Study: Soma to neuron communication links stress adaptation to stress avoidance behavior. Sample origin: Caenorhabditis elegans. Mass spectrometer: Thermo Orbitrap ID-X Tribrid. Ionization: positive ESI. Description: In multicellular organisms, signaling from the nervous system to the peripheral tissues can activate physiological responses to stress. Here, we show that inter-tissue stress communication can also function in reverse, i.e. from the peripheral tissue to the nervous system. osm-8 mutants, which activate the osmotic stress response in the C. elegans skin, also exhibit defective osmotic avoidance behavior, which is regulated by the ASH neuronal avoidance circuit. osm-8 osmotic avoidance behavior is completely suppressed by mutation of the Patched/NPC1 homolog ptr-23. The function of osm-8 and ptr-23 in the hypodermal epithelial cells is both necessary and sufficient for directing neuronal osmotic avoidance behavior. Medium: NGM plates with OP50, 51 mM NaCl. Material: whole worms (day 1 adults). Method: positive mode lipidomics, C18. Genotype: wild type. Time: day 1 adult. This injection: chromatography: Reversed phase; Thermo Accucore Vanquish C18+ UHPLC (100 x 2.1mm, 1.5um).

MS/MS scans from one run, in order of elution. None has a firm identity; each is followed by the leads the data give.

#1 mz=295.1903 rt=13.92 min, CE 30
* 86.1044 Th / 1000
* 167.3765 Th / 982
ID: Best ion formula, uncertain: C17H27O4+. A better scan would help confirm this. Some main peaks are unassigned, so the spectrum may be mixed. The spectrum may be mixed.

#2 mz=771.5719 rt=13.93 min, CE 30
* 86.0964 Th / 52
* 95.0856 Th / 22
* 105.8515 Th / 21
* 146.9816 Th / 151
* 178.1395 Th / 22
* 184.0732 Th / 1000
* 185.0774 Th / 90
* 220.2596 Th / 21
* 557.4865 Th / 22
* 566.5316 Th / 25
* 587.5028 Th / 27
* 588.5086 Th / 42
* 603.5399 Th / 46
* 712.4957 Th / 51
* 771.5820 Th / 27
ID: Best ion formula, uncertain: C43H81NO8P+. The spectrum may be mixed.

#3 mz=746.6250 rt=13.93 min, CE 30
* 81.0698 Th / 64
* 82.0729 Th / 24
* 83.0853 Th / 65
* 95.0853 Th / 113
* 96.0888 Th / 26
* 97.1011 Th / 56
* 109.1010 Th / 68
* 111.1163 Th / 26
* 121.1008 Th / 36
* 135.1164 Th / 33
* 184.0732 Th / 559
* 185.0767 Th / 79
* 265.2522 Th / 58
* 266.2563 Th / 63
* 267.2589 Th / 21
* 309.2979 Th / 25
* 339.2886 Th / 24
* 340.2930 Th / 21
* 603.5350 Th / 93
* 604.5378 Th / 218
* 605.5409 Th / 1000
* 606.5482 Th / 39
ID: By mass alone: 109.1010 C8H13+, 97.1011 C7H13+, 95.0853 C7H11+, 83.0853 C6H11+, 81.0698 C6H9+. The spectrum may be mixed.

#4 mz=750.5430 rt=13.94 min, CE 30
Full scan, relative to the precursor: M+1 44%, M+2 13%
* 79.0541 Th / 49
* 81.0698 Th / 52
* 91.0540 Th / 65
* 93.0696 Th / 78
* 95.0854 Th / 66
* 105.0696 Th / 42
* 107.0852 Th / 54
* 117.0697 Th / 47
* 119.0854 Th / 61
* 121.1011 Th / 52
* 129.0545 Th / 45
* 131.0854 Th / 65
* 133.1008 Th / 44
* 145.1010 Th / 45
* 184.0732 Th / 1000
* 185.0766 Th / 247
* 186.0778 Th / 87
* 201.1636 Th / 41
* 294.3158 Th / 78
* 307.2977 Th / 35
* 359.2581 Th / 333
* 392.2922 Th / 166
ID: Best ion formula, uncertain: C43H77NO7P+.
Peak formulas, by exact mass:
- m/z 392.2922 C20H43NO4P+
- m/z 359.2581 C23H35O3+
- m/z 294.3158 C20H40N+
- m/z 201.1636 C15H21+
- m/z 184.0732 C5H15NO4P+
- m/z 145.1010 C11H13+
- m/z 133.1008 C10H13+
- m/z 131.0854 C10H11+
- m/z 129.0545 C6H9O3+
- m/z 121.1011 C9H13+
- m/z 119.0854 C9H11+
- m/z 117.0697 C9H9+
- m/z 107.0852 C8H11+
- m/z 105.0696 C8H9+
- m/z 95.0854 C7H11+
- m/z 93.0696 C7H9+
- m/z 91.0540 C7H7+
- m/z 81.0698 C6H9+
- m/z 79.0541 C6H7+

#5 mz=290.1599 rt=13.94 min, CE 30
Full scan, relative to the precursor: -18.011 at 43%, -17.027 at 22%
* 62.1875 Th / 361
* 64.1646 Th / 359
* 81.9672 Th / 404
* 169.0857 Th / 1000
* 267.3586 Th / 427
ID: The ion is C13H24NO6+. A better scan would help confirm this. Some main peaks are unassigned, so the spectrum may be mixed.

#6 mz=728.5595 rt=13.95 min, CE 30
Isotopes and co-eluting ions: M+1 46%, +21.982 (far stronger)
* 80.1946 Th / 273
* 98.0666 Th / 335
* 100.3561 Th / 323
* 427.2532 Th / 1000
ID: Best ion formula, uncertain: C41H79NO7P+. A better scan would help confirm this.

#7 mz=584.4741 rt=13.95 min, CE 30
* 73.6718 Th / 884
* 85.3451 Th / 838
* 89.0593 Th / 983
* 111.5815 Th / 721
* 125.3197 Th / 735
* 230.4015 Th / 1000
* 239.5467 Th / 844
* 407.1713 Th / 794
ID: Best ion formula, uncertain: C30H66NO9+. A better scan would help confirm this. Some main peaks are unassigned, so the spectrum may be mixed.

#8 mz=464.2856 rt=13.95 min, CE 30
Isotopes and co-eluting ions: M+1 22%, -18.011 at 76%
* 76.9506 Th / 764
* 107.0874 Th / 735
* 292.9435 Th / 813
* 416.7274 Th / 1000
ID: Best ion formula, uncertain: C22H42NO9+. Another ion of the same compound would help confirm this. Some main peaks are unassigned, so the spectrum may be mixed.

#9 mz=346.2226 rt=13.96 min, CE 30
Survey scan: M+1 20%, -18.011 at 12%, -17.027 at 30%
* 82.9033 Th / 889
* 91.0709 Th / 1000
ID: Best ion formula, uncertain: C17H32NO6+. A better scan would help confirm this. Some main peaks are unassigned, so the spectrum may be mixed.

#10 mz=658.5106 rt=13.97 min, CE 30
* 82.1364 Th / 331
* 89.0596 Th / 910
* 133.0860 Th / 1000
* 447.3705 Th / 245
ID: Ion C33H72NO11+, likely [M+NH4]+ of C33H68O11; structure open. Class: Organooxygen compounds. A better scan would help confirm this. The spectrum may be mixed.
Peak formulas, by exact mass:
- m/z 133.0860 C6H13O3+
- m/z 89.0596 C4H9O2+
Candidates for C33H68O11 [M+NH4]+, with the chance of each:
- 0.30 C13-Alcohol-10-ethoxylate, CCCCCCCCCCCCCOCCOCCOCCOCCOCCOCCOCCOCCOCCOCCO
- 0.03 CC(C)CCCCCCCCCCOCCOCCOCCOCCOCCOCCOCCOCCOCCOCCO
- 0.67 none of these

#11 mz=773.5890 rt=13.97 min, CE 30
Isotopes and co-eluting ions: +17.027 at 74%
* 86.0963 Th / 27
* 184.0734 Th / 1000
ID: Likely PE-NMe2(18:0/18:2(9Z,12Z)), CCCCCC=CCC=CCCCCCCCC(=O)OC(COC(=O)CCCCCCCCCCCCCCCCC)COP(=O)(O)OCCN(C)C or a close isomer (C43H82NO8P, [M+H]+). What was isolated is the M+1 isotope of that ion.

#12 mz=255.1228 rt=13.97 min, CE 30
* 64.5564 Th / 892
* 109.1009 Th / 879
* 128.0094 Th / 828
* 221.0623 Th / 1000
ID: Best ion formula, uncertain: C13H19O5+. A better scan would help confirm this. Some main peaks are unassigned, so the spectrum may be mixed. The spectrum may be mixed.

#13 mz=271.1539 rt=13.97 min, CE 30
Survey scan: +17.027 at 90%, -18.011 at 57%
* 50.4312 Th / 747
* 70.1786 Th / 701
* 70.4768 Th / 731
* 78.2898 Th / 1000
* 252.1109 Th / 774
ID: Best ion formula, uncertain: C14H23O5+. Another ion of the same compound would help confirm this. Some main peaks are unassigned, so the spectrum may be mixed.

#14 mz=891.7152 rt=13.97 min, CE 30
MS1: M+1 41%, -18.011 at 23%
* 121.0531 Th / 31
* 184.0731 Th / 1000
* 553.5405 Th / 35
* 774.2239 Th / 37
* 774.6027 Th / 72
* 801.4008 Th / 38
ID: A weak lead: PS O-43:1, C49H96NO9P, [M+NH4]+.
Peak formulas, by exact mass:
- m/z 184.0731 C5H15NO4P+

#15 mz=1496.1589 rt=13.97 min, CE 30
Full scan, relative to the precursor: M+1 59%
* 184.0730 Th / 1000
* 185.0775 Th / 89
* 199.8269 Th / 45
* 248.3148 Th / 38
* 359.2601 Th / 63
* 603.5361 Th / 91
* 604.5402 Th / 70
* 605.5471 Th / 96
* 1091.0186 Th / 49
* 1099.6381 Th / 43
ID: Likely the lipid PC 33:0 (C41H82NO8P, [2M+H]+). Another ion of the same compound would help confirm this.
Peak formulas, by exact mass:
- m/z 1091.0186 C69H137NO5P+
- m/z 184.0730 C5H15NO4P+

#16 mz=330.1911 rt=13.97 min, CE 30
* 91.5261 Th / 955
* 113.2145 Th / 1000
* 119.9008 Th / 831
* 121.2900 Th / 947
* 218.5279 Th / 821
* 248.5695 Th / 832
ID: Best ion formula, uncertain: C16H28NO6+. A better scan would help confirm this. Some main peaks are unassigned, so the spectrum may be mixed. The spectrum may be mixed.

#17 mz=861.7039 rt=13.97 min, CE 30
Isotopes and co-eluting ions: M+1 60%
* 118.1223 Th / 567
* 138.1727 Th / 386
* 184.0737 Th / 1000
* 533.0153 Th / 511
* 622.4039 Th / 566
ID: Likely the lipid PC 40:1 (C48H94NO8P, [M+NH4]+). A better scan would help confirm this.
Peak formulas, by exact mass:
- m/z 184.0737 C5H15NO4P+
- m/z 118.1223 C6H16NO+

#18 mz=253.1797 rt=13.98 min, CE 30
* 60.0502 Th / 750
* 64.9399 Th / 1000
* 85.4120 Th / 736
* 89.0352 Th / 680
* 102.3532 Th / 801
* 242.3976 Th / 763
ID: Best ion formula, uncertain: C15H25O3+. A better scan would help confirm this. Some main peaks are unassigned, so the spectrum may be mixed. The spectrum may be mixed.

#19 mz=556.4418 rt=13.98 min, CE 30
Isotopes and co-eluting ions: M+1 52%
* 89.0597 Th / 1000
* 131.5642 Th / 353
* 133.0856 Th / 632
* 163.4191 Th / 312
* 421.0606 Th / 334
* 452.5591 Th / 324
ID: Best ion formula, uncertain: C28H62NO9+.
Peak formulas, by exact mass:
- m/z 133.0856 C6H13O3+
- m/z 89.0597 C4H9O2+
Candidates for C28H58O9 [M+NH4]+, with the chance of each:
- 0.41 Octaethylene glycol monododecyl ether, CCCCCCCCCCCCOCCOCCOCCOCCOCCOCCOCCOCCO
- 0.03 CCCCCCOCCOCCOCCOCCOCCOCCOCCOCCOCCCCCC
- 0.56 none of these

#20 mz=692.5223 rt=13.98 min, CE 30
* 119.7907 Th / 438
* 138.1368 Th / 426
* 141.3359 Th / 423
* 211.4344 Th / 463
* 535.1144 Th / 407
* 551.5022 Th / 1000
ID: The ion is C37H75NO8P+. Some main peaks are unassigned, so the spectrum may be mixed.

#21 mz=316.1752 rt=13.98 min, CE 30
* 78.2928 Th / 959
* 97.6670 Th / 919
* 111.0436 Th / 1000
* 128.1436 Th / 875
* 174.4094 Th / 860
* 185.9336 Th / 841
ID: Best ion formula, uncertain: C15H26NO6+. A better scan would help confirm this. Some main peaks are unassigned, so the spectrum may be mixed. The spectrum may be mixed.

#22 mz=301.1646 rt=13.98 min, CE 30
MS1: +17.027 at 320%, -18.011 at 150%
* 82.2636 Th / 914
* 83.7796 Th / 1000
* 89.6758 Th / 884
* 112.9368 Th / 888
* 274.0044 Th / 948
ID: Best ion formula, uncertain: C15H25O6+. Another ion of the same compound would help confirm this. Some main peaks are unassigned, so the spectrum may be mixed.
